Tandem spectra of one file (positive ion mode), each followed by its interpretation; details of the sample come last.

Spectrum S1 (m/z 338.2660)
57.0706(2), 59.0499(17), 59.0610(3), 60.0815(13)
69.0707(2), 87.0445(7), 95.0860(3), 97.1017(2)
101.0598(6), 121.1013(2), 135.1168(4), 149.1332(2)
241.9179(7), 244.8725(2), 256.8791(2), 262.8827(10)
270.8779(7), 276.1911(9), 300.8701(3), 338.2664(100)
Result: By mass alone: 135.1168 C10H15+, 121.1013 C9H13+, 101.0598 C5H9O2+, 97.1017 C7H13+, 95.0860 C7H11+, 87.0445 C4H7O2+, 69.0707 C5H9+, 60.0815 C3H10N+, 59.0610 C2H7N2+, 59.0499 C3H7O+, 57.0706 C4H9+. No confident formula. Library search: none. Eluted at 9.2 min.

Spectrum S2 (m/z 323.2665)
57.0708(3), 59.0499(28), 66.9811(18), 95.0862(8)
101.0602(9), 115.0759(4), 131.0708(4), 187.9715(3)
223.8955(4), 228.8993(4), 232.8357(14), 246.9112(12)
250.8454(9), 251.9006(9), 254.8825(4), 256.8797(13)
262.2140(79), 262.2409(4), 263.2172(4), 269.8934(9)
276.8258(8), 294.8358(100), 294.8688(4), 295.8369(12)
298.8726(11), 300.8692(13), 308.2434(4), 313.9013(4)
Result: By mass alone: 101.0602 C5H9O2+, 95.0862 C7H11+, 59.0499 C3H7O+. No confident formula. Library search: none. Eluted at 9.6 min.

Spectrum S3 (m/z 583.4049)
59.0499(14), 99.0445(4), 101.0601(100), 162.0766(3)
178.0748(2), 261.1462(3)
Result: By mass alone: 101.0601 C5H9O2+, 59.0499 C3H7O+. No confident formula. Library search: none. Eluted at 9.5 min.

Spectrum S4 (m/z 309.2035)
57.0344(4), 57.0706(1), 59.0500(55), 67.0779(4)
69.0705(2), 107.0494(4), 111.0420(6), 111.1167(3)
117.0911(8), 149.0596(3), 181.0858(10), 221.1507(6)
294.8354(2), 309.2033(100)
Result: [M+Na]+ of C16H30O4; best candidate, uncertain: 2,2,4-Trimethyl-1,3-pentadienol diisobutyrate, CC(C)C(=O)OCC(C)(C)C(OC(=O)C(C)C)C(C)C. (p = 0.52). Eluted at 9.5 min.
Chance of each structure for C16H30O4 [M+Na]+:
  2,2,4-Trimethyl-1,3-pentadienol diisobutyrate, CC(C)C(=O)OCC(C)(C)C(OC(=O)C(C)C)C(C)C 0.52
  something else 0.48
Annotated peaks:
  57.0344 C3H5O+
  59.0500 C3H7O+
  69.0705 C5H9+
  107.0494 C7H7O+
  111.0420 C4H8NaO2+
  111.1167 C8H15+
  117.0911 C6H13O2+
  309.2033 C16H30NaO4+ precursor

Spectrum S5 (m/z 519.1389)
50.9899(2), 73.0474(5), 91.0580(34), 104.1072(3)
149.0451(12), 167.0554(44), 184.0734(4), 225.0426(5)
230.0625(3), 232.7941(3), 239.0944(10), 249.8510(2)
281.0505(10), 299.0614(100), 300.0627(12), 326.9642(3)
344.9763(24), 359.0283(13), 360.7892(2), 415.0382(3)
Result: Likely siloxane background ion. (p = 0.95). Eluted at 9.5 min.

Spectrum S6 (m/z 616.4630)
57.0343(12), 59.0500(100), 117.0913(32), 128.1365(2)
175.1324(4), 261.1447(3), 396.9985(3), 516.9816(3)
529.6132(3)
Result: [M+NH4]+ of C30H62O11; best candidate, uncertain: PPG (10), CC(O)COC(C)COC(C)COC(C)COC(C)COC(C)COC(C)COC(C)COC(C)COC(C)CO. (p = 0.58). Eluted at 9.2 min.
Chance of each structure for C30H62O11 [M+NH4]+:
  PPG (10), CC(O)COC(C)COC(C)COC(C)COC(C)COC(C)COC(C)COC(C)COC(C)COC(C)CO 0.58
  CC(O)COC(C)COC(C)COC(C)COC(C)COCC(C)OCC(C)OCC(C)OCC(C)OCC(C)O 0.06
  something else 0.36
Annotated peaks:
  57.0343 C3H5O+
  59.0500 C3H7O+
  117.0913 C6H13O2+

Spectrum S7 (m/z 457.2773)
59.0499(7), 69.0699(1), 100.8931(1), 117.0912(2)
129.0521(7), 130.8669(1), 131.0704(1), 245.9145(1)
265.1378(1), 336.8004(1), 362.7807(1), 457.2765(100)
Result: Ion formula probably C22H42NaO8+. (p = 0.66). Eluted at 9.5 min.
Chance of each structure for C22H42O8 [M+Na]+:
  C=C(C)C(=O)OCC(C)OCC(C)OCC(C)OCC(C)OCC(C)OCC(C)O 0.07
  C=C(C)C(=O)OC(C)COC(C)COC(C)COC(C)COC(C)COC(C)CO 0.07
  Bis[2-(2-butoxyethoxy)ethyl] hexandioate, CCCCOCCOCCOC(=O)CCCCC(=O)OCCOCCOCCCC 0.03
  something else 0.83
Annotated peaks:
  59.0499 C3H7O+
  69.0699 C5H9+
  117.0912 C6H13O2+
  129.0521 C4H10NaO3+
  131.0704 C6H11O3+
  457.2765 C22H42NaO8+ precursor

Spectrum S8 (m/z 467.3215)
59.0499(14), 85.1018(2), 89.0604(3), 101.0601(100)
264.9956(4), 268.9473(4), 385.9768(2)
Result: Ion formula probably C23H47O9+. (p = 0.52). Eluted at 9.6 min.
Chance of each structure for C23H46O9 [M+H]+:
  CC(=O)OC(C)COC(C)COC(C)COC(C)COC(C)COC(C)COC(C)CO (in silico) 0.11
  something else 0.89
Annotated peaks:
  59.0499 C3H7O+
  101.0601 C5H9O2+

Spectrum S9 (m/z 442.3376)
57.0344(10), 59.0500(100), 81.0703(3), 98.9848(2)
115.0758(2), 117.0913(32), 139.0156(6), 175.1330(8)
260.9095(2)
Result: Likely PPG (7), CC(O)COC(C)COC(C)COC(C)COC(C)COC(C)COC(C)CO (C21H44O8, [M+NH4]+). (p = 0.85). Eluted at 9.2 min.
Chance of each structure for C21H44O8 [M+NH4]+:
  PPG (7), CC(O)COC(C)COC(C)COC(C)COC(C)COC(C)COC(C)CO 0.85
  CC(O)COCC(C)OCC(C)OCC(C)OCC(C)OCC(C)OCC(C)O 0.03
  something else 0.12
Annotated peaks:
  57.0344 C3H5O+
  59.0500 C3H7O+
  117.0913 C6H13O2+
  175.1330 C9H19O3+

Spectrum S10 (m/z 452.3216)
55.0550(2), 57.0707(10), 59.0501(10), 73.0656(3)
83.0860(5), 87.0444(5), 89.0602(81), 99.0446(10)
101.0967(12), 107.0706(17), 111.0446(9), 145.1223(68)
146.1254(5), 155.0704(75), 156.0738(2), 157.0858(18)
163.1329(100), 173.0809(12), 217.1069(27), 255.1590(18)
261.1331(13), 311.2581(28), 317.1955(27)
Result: [M+NH4]+ of C22H42O8; best candidate, uncertain: Bis[2-(2-butoxyethoxy)ethyl] hexandioate, CCCCOCCOCCOC(=O)CCCCC(=O)OCCOCCOCCCC. (p = 0.70). Eluted at 9.6 min.
Chance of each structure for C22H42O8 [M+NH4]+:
  Bis[2-(2-butoxyethoxy)ethyl] hexandioate, CCCCOCCOCCOC(=O)CCCCC(=O)OCCOCCOCCCC 0.70
  bis[2-(2-butoxyethoxy)ethyl] 2-propylpropanedioate, CCCCOCCOCCOC(=O)C(CCC)C(=O)OCCOCCOCCCC 0.03
  something else 0.27
Annotated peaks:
  57.0707 C4H9+
  59.0501 C3H7O+
  83.0860 C6H11+
  87.0444 C4H7O2+
  89.0602 C4H9O2+
  99.0446 C5H7O2+
  101.0967 C6H13O+
  107.0706 C4H11O3+
  111.0446 C6H7O2+
  145.1223 C8H17O2+
  155.0704 C8H11O3+
  157.0858 C8H13O3+
  163.1329 C8H19O3+
  173.0809 C8H13O4+
  217.1069 C10H17O5+
  311.2581 C19H35O3+

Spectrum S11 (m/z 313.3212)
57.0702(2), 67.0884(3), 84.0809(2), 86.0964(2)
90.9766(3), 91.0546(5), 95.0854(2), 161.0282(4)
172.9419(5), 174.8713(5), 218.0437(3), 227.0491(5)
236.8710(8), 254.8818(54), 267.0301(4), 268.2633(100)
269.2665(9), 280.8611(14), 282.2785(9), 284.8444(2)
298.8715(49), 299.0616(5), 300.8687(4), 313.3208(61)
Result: Ion formula probably C19H41N2O+. Eluted at 9.5 min.

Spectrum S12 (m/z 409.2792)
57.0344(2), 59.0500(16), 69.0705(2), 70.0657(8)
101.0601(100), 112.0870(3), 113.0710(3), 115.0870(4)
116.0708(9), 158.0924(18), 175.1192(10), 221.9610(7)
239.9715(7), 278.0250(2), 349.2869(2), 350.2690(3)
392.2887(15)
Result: By mass alone: 158.0924 C6H12N3O2+, 116.0708 C5H10NO2+, 101.0601 C5H9O2+, 70.0657 C4H8N+, 59.0500 C3H7O+. Ranked ion formulas (unconfirmed): C20H41O8+ (29% of fragment height). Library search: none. Eluted at 9.4 min.

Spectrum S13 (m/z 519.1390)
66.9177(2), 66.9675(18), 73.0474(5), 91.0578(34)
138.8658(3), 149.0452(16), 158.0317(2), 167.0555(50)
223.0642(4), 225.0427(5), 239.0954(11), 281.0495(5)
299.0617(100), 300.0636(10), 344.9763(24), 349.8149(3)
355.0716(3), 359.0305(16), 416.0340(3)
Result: Likely siloxane background ion. (p = 0.95). Eluted at 9.2 min.

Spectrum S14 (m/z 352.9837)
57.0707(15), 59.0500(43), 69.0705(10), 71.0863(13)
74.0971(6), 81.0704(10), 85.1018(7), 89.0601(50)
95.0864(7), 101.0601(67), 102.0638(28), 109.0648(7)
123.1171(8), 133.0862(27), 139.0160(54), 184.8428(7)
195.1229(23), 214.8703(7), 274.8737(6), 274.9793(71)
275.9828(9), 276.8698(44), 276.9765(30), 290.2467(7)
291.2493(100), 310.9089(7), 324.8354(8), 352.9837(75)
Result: By mass alone: 133.0862 C6H13O3+, 123.1171 C9H15+, 109.0648 C7H9O+, 101.0601 C5H9O2+, 95.0864 C7H11+, 89.0601 C4H9O2+, 85.1018 C6H13+, 81.0704 C6H9+, 74.0971 C4H12N+, 71.0863 C5H11+, 69.0705 C5H9+, 57.0707 C4H9+. Possible markers: 133.0862 (polyethylene glycol unit), 89.0601 (polyethylene glycol unit). No confident formula. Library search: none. Eluted at 9.2 min.

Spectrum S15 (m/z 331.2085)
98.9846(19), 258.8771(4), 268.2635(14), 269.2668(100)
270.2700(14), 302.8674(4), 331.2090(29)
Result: Composition C15H32NaO6+; not identified further. This ion alone may not settle the call. Much of the strong signal is not assigned to this ion. Eluted at 9.2 min.

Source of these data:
Source: Bathymodiolus puteoserpentis
MS platform: Q Exactive
Preparation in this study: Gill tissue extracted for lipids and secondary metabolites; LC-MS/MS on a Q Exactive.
Material: gill tissue
Title: Bathymodiolus comp
